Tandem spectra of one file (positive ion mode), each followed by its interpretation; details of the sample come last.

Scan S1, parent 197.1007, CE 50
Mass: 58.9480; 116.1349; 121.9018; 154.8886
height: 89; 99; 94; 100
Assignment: Ion formula C6H14N4NaO2+; adduct and structure open. A better scan would help confirm this. Some main peaks are unassigned, so the spectrum may be mixed. Retention 13.1 min.

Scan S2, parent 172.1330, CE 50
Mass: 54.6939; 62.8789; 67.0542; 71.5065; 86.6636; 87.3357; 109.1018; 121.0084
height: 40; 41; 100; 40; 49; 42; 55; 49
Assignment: Ion formula C9H18NO2+; adduct and structure open. Some main peaks are unassigned, so the spectrum may be mixed. Retention 13.1 min.

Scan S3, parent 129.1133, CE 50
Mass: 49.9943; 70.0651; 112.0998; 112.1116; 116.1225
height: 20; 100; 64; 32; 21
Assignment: Tentative composition C5H13N4+. Retention 13.1 min.

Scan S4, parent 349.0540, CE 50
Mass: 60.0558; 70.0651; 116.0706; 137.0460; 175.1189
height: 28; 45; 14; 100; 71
ion: -; C4H8N+; C5H10NO2+; C5H5N4O+; -
Assignment: Tentatively Inosine-5'-monophosphate, O=c1nc[nH]c2c1ncn2C1OC(COP(=O)(O)O)C(O)C1O or a related isomer (C10H13N4O8P, [M+H]+). Class: Purine nucleotides. The spectrum may be mixed. Retention 13.1 min.
Candidates for C10H13N4O8P [M+H]+, with the chance of each: 32% Inosine-5'-monophosphate, O=c1nc[nH]c2c1ncn2C1OC(COP(=O)(O)O)C(O)C1O; 4% O=P(O)(O)OCC1OC(Oc2ncnc3nc[nH]c23)C(O)C1O; 4% Inosine 2'-phosphate, O=c1nc[nH]c2c1ncn2C1OC(CO)C(O)C1OP(=O)(O)O; 3% inosine 3'-monophosphate, O=P(O)(O)OC1C(CO)OC(n2cnc3c(O)ncnc32)C1O; 57% other

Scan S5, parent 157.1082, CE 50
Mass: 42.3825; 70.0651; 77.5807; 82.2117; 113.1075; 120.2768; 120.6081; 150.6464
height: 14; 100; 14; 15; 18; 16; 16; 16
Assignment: Ion C6H13N4O+, likely [M+H]+ of C6H12N4O; structure open. Retention 13.1 min.

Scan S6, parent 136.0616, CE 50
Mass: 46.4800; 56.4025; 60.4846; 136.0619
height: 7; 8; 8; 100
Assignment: Tentative composition C5H6N5+. A better scan would help confirm this. Retention 13.1 min.

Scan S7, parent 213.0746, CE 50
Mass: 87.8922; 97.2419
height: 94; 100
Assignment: Ion formula C6H14KN4O2+; adduct and structure open. This ion alone may not settle the call. Some main peaks are unassigned, so the spectrum may be mixed. Retention 13.1 min.

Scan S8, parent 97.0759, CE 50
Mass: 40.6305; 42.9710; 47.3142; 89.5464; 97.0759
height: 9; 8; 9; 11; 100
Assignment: Ion formula C5H9N2+; adduct and structure open. A better scan would help confirm this. Retention 13.1 min.

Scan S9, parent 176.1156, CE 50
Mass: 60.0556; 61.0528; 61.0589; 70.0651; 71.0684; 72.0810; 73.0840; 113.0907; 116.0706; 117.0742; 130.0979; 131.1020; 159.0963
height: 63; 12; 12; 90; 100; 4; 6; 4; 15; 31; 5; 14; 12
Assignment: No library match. No formula scored well. Small ions: 116.0706 C5H10NO2+, 70.0651 C4H8N+. The spectrum may be mixed. Retention 13.1 min.

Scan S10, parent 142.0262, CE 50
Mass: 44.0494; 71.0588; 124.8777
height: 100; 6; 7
ion: C2H6N+ loss of H3PO4; -; -
Assignment: [M+H]+ of C2H8NO4P, probably Ethanolamine phosphate, NCCOP(=O)(O)O. Retention 13.1 min.
Candidates for C2H8NO4P [M+H]+, with the chance of each: 76% Ethanolamine phosphate, NCCOP(=O)(O)O; 24% other

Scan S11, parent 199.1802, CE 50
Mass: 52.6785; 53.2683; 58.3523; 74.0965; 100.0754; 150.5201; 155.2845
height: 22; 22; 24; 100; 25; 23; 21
ion: -; -; -; C4H12N+; C5H10NO+ loss of C6H13N; -; -
Assignment: Ion C11H23N2O+, likely [M+H]+ of C11H22N2O; structure open. Retention 13.1 min.
Candidates for C11H22N2O [M+H]+, with the chance of each: 22% 3-cyclohexyl-1,1-diethylurea, CCN(CC)C(=O)NC1CCCCC1; 78% other

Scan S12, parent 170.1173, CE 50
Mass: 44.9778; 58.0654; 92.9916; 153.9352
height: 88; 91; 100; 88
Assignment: Ion C9H16NO2+, likely [M+H]+ of C9H15NO2; structure open. Some main peaks are unassigned, so the spectrum may be mixed. Retention 13.1 min.

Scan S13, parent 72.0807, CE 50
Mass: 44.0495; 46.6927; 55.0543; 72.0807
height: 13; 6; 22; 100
ion: C2H6N+ loss of C2H4; -; C4H7+ loss of NH3; precursor
Assignment: Ion C4H10N+, likely [M+H]+ of C4H9N; structure open. Retention 13.1 min.
Candidates for C4H9N [M+H]+, with the chance of each: 18% Pyrrolidine, C1CCNC1; 3% butan-1-imine, CCCC=N; 79% other

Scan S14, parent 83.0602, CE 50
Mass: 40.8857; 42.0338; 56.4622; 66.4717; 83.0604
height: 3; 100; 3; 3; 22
ion: -; C2H4N+ loss of C2H3N; -; -; precursor
Assignment: Ion formula C4H7N2+; adduct and structure open. A better scan would help confirm this. Retention 13.1 min.

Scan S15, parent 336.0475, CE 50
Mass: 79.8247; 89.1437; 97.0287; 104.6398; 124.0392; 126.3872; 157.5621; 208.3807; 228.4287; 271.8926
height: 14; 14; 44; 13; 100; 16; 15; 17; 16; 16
ion: -; -; C5H5O2+; -; C6H6NO2+ (*[n+]1cccc(C(=O)[O-])c1); -; -; -; -; -
Assignment: nicotinate mononucleotide, O=C([O-])c1ccc[n+](C2OC(COP(=O)(O)O)C(O)C2O)c1; C11H14NO9P, [M+H]+. No standard was run. Retention 13.1 min.
Candidates for C11H14NO9P [M+H]+, with the chance of each: 95% nicotinate mononucleotide, O=C([O-])c1ccc[n+](C2OC(COP(=O)(O)O)C(O)C2O)c1; 5% other

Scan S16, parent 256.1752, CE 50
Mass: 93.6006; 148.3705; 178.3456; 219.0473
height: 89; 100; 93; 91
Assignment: Ion formula C10H26NO6+; adduct and structure open. This ion alone may not settle the call. Some main peaks are unassigned, so the spectrum may be mixed. Retention 13.1 min.

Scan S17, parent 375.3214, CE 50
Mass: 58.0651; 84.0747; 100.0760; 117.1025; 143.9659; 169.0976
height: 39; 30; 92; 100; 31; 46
ion: C3H8N+; -; C5H10NO+; C5H13N2O+; -; C8H13N2O2+
Assignment: Tentative composition C20H43N2O4+. The spectrum may be mixed. Retention 13.1 min.

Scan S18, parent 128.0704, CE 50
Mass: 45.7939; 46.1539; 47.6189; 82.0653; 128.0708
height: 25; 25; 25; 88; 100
ion: -; -; -; C5H8N+ loss of CH2O2; precursor
Assignment: Ion C6H10NO2+, likely [M+H]+ of C6H9NO2; structure open. A better scan would help confirm this. Retention 13.1 min.
Candidates for C6H9NO2 [M+H]+, with the chance of each: 7% 2,3,4,5-tetrahydropyridine-2-carboxylic acid, O=C(O)C1CCCC=N1; 3% 4-Methylene-proline, C=C1CNC(C(=O)O)C1; 90% other

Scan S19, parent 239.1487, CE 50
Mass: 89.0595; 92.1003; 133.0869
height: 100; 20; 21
ion: C4H9O2+; -; -
Assignment: Ion C10H23O6+, likely [M+H]+ of C10H22O6; structure open. Retention 13.1 min.
Candidates for C10H22O6 [M+H]+, with the chance of each: 46% pentaethylene glycol, OCCOCCOCCOCCOCCO; 54% other

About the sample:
Instrument: Thermo Orbitrap Exploris 240
Sample: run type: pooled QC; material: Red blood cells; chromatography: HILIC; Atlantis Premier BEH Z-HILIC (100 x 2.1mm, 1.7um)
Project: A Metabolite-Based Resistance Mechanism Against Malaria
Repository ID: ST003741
